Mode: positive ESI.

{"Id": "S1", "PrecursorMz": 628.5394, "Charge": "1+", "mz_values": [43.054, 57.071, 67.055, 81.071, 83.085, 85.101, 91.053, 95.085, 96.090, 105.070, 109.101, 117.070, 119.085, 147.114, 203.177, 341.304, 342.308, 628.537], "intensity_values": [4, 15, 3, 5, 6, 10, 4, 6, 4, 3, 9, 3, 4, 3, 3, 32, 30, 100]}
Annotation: Fragments with one fitting formula: 119.085 C9H11+, 109.101 C8H13+, 105.070 C8H9+, 85.101 C6H13+, 83.085 C6H11+, 67.055 C5H7+, 43.054 C3H7+.

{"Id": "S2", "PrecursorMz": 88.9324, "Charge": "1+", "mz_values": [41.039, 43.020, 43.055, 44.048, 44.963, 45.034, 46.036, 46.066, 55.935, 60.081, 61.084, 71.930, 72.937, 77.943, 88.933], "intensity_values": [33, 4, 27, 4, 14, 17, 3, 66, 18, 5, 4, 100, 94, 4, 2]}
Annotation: Reads as iron adduct ion (FeHO2+). (p = 0.97).

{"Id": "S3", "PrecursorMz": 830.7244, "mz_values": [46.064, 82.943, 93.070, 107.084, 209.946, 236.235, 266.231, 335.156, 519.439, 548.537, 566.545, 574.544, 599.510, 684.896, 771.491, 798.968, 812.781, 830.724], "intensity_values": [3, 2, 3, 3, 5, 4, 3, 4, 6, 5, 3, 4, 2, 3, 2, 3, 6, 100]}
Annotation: Tentative composition C52H96NO6+.

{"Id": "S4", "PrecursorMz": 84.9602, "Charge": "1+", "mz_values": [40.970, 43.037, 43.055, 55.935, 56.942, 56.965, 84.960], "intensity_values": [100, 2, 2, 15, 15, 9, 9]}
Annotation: Reads as inorganic or metal-containing ion. (p = 0.80).

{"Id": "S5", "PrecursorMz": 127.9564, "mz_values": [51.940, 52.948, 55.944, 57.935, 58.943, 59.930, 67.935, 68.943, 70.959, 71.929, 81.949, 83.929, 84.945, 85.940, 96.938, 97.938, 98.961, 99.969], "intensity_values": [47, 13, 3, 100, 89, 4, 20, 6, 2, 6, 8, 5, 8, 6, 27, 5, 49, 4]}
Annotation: Reads as inorganic or metal-containing ion. (p = 0.80).

{"Id": "S6", "PrecursorMz": 102.1281, "Charge": "1+", "mz_values": [41.040, 44.050, 46.066, 57.069, 57.935, 58.065, 72.046, 72.081, 73.090, 73.937, 74.097, 87.072, 102.128], "intensity_values": [5, 4, 54, 3, 4, 100, 2, 27, 3, 7, 47, 3, 47], "ion": ["", "C2H6N+ loss of C4H10", "C2H8N+ loss of C4H8", "", "", "C3H8N+ loss of C3H8", "", "C4H10N+ loss of C2H6", "", "", "C4H12N+ loss of C2H4", "", "C6H16N+ precursor"]}
Annotation: [M+H]+ of C6H15N, probably Triethylamine, CCN(CC)CC. Class: Organonitrogen compounds. (p = 0.80).
Candidates for C6H15N [M+H]+, with the chance of each: Triethylamine, CCN(CC)CC, p=0.80; not listed, p=0.20

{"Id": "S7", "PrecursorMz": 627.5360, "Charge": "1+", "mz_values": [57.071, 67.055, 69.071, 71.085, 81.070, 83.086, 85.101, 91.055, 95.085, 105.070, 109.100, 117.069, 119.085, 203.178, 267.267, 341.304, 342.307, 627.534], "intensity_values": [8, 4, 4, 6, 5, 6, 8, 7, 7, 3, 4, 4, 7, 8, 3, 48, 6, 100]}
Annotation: Candidate ion formulas, none certain: C41H71O4+ 0.79. If right, neutral C41H70O4, [M+H]+. If C41H71O4+: main product ions: 341.304 C21H41O3+, 203.178 C15H23+, 119.085 C9H11+, 117.069 C9H9+, 109.100 C8H13+, 105.070 C8H9+, 95.085 C7H11+, 91.055 C7H7+, 85.101 C6H13+, 83.086 C6H11+, 81.070 C6H9+, 71.085 C5H11+, 67.055 C5H7+, 57.071 C4H9+.

{"Id": "S8", "PrecursorMz": 88.1125, "Charge": "1+", "mz_values": [41.039, 43.018, 43.055, 43.965, 44.050, 46.066, 55.935, 55.957, 58.065, 60.082, 69.937, 70.943, 88.112], "intensity_values": [60, 3, 58, 3, 8, 100, 8, 5, 2, 4, 2, 3, 21], "ion": ["C3H5+ loss of C2H9N", "", "C3H7+ loss of C2H7N", "", "C2H6N+ loss of C3H8", "C2H8N+ loss of C3H6", "", "", "", "", "", "", "C5H14N+ precursor"]}
Annotation: Likely formula C5H13N ([M+H]+, ion C5H14N+). Class: Organonitrogen compounds. (p = 0.89).
Candidates for C5H13N [M+H]+, with the chance of each: N-ethylpropan-1-amine, CCCNCC, p=0.16; N,N-dimethylpropan-1-amine, CCCN(C)C, p=0.08; N-ethylpropan-2-amine, CCNC(C)C, p=0.04; methanidyl-methyl-propan-2-ylazanium, [CH2-][NH+](C)C(C)C, p=0.03; not listed, p=0.69

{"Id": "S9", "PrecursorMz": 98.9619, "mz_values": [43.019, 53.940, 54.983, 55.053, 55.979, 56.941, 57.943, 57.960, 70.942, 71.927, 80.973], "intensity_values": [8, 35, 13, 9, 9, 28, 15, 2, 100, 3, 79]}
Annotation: Reads as inorganic or metal-containing ion. (p = 0.80).

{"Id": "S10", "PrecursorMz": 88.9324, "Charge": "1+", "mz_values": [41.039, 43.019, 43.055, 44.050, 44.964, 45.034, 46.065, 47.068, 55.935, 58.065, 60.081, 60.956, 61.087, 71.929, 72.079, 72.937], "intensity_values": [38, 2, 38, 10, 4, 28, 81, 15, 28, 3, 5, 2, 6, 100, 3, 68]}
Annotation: Reads as iron adduct ion (FeHO2+). (p = 0.97).

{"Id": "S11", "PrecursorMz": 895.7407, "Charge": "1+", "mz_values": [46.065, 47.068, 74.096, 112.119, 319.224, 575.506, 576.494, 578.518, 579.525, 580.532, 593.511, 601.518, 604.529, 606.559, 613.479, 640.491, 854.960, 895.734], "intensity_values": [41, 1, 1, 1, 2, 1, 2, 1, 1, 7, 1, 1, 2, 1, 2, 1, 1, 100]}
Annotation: Tentative composition C55H100NaO7+. Another ion of the same compound would help confirm this.

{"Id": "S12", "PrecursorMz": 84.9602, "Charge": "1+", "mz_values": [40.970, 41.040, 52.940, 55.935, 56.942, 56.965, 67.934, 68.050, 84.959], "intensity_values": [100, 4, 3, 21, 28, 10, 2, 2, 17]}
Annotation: Reads as inorganic or metal-containing ion. (p = 0.80).

{"Id": "S13", "PrecursorMz": 603.5357, "Charge": "1+", "mz_values": [43.054, 57.070, 67.055, 71.086, 79.054, 81.069, 83.085, 95.085, 97.101, 99.080, 109.101, 123.117, 137.133, 149.131, 177.163, 263.234, 267.267, 603.533], "intensity_values": [3, 8, 7, 7, 3, 11, 5, 9, 4, 4, 7, 5, 3, 5, 3, 4, 5, 100], "ion": ["C3H7+", "C4H9+", "C5H7+", "C5H11+", "C6H7+", "C6H9+", "C6H11+", "C7H11+", "C7H13+", "C6H11O+", "C8H13+", "C9H15+", "", "", "C13H21+", "", "C18H35O+", "C39H71O4+ precursor"]}
Annotation: Likely formula C39H72O5 ([M+H-H2O]+, ion C39H71O4+). (p = 0.85).

{"Id": "S14", "PrecursorMz": 102.1281, "Charge": "1+", "mz_values": [41.038, 44.049, 46.066, 57.069, 57.935, 58.066, 72.045, 72.080, 72.937, 73.929, 74.097, 102.128], "intensity_values": [7, 6, 43, 5, 2, 100, 3, 8, 2, 2, 31, 50], "ion": ["C3H5+ loss of C3H11N", "C2H6N+ loss of C4H10", "C2H8N+ loss of C4H8", "C4H9+ loss of C2H7N", "", "C3H8N+ loss of C3H8", "", "C4H10N+ loss of C2H6", "", "", "C4H12N+ loss of C2H4", "C6H16N+ precursor"]}
Annotation: [M+H]+ of C6H15N, probably Triethylamine, CCN(CC)CC. Class: Organonitrogen compounds. (p = 0.80).
Candidates for C6H15N [M+H]+, with the chance of each: Triethylamine, CCN(CC)CC, p=0.80; not listed, p=0.20

{"Id": "S15", "PrecursorMz": 627.5360, "Charge": "1+", "mz_values": [55.055, 57.070, 69.071, 71.086, 79.053, 81.070, 85.101, 95.086, 105.068, 119.085, 121.102, 133.100, 203.179, 267.268, 269.227, 341.305, 342.307, 627.534], "intensity_values": [5, 7, 4, 8, 4, 5, 7, 11, 7, 6, 5, 9, 6, 4, 4, 55, 7, 100], "ion": ["C4H7+", "C4H9+", "", "C5H11+", "", "C6H9+", "C6H13+", "C7H11+", "", "C9H11+", "C9H13+", "", "C15H23+", "C18H35O+", "C20H29+", "C21H41O3+", "", "C41H71O4+ precursor"]}
Annotation: Likely formula C41H72O5 ([M+H-H2O]+, ion C41H71O4+). (p = 0.77).

{"Id": "S16", "PrecursorMz": 88.1125, "Charge": "1+", "mz_values": [41.039, 43.055, 44.050, 46.066, 60.081, 72.937, 77.942, 88.112], "intensity_values": [42, 66, 16, 100, 5, 2, 2, 14], "ion": ["C3H5+ loss of C2H9N", "C3H7+ loss of C2H7N", "C2H6N+ loss of C3H8", "C2H8N+ loss of C3H6", "C3H10N+ loss of C2H4", "", "", "C5H14N+ precursor"]}
Annotation: Likely formula C5H13N ([M+H]+, ion C5H14N+). (p = 0.89).
Candidates for C5H13N [M+H]+, with the chance of each: N-ethylpropan-1-amine, CCCNCC, p=0.16; N,N-dimethylpropan-1-amine, CCCN(C)C, p=0.08; N-ethylpropan-2-amine, CCNC(C)C, p=0.04; methanidyl-methyl-propan-2-ylazanium, [CH2-][NH+](C)C(C)C, p=0.03; not listed, p=0.69

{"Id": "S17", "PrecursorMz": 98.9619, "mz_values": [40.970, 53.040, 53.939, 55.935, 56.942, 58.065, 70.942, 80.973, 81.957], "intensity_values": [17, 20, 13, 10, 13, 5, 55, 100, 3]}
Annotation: Reads as inorganic or metal-containing ion. (p = 0.80).

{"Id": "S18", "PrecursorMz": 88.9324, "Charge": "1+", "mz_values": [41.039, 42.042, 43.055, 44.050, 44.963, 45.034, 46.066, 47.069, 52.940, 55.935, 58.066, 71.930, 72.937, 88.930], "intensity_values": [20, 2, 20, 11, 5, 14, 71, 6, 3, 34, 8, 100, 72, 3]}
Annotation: Reads as iron adduct ion (FeHO2+). (p = 0.97).

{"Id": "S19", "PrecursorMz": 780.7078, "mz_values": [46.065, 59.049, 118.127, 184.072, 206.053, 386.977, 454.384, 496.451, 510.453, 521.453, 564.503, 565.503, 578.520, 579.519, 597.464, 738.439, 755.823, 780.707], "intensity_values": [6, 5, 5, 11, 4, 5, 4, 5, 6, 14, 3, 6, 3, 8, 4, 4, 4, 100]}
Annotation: Fragments with one fitting formula: 59.049 C3H7O+, 46.065 C2H8N+.

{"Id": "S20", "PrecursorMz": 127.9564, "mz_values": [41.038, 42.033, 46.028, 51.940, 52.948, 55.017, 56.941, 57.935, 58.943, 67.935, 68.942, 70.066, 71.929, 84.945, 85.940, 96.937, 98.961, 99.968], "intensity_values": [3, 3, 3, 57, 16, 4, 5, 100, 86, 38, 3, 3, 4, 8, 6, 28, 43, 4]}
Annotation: Reads as inorganic or metal-containing ion. (p = 0.80).

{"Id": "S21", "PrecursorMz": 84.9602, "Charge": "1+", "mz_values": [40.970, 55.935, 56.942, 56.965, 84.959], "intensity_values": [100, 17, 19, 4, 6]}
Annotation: Reads as inorganic or metal-containing ion. (p = 0.80).

{"Id": "S22", "PrecursorMz": 102.1281, "Charge": "1+", "mz_values": [41.039, 42.033, 44.050, 46.066, 55.935, 56.935, 57.070, 57.935, 58.065, 59.930, 71.930, 72.081, 72.936, 73.937, 74.097, 84.937, 102.128], "intensity_values": [8, 2, 19, 44, 3, 2, 8, 6, 100, 2, 3, 21, 3, 7, 43, 2, 39], "ion": ["C3H5+ loss of C3H11N", "", "C2H6N+ loss of C4H10", "C2H8N+ loss of C4H8", "", "", "C4H9+ loss of C2H7N", "", "C3H8N+ loss of C3H8", "", "", "C4H10N+ loss of C2H6", "", "", "C4H12N+ loss of C2H4", "", "C6H16N+ precursor"]}
Annotation: [M+H]+ of C6H15N, probably Triethylamine, CCN(CC)CC. (p = 0.80).
Candidates for C6H15N [M+H]+, with the chance of each: Triethylamine, CCN(CC)CC, p=0.80; not listed, p=0.20

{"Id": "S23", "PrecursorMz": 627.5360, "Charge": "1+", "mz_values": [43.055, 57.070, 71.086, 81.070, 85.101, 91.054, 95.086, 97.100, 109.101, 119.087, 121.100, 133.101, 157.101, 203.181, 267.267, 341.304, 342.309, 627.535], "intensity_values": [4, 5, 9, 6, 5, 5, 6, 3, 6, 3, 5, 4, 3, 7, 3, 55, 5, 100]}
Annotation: Fragments with one fitting formula: 157.101 C12H13+, 133.101 C10H13+, 109.101 C8H13+, 91.054 C7H7+, 85.101 C6H13+, 81.070 C6H9+, 57.070 C4H9+.

{"Id": "S24", "PrecursorMz": 88.1125, "Charge": "1+", "mz_values": [41.039, 42.033, 43.054, 44.050, 46.066, 55.935, 55.958, 58.066, 59.930, 60.081, 70.940, 71.930, 88.112], "intensity_values": [60, 2, 51, 13, 100, 4, 3, 4, 3, 14, 2, 4, 10], "ion": ["C3H5+ loss of C2H9N", "", "C3H7+ loss of C2H7N", "C2H6N+ loss of C3H8", "C2H8N+ loss of C3H6", "", "", "C3H8N+ loss of C2H6", "", "C3H10N+ loss of C2H4", "", "", "C5H14N+ precursor"]}
Annotation: Likely formula C5H13N ([M+H]+, ion C5H14N+). (p = 0.89).
Candidates for C5H13N [M+H]+, with the chance of each: N-ethylpropan-1-amine, CCCNCC, p=0.16; N,N-dimethylpropan-1-amine, CCCN(C)C, p=0.08; N-ethylpropan-2-amine, CCNC(C)C, p=0.04; methanidyl-methyl-propan-2-ylazanium, [CH2-][NH+](C)C(C)C, p=0.03; not listed, p=0.69

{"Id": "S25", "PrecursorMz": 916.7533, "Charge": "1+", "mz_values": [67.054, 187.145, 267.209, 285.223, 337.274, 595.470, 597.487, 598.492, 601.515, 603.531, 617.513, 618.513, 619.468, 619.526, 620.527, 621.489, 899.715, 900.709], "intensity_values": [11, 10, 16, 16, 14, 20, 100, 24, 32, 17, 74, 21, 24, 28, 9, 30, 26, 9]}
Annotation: Fragments with one fitting formula: 67.054 C5H7+.

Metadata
Sample origin: Homo sapiens
Acquired on: 6545 Q-TOF LC/MS
Study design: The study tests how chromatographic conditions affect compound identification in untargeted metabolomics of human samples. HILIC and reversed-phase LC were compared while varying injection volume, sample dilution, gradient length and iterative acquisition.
Dose: 50 uL injection
Title: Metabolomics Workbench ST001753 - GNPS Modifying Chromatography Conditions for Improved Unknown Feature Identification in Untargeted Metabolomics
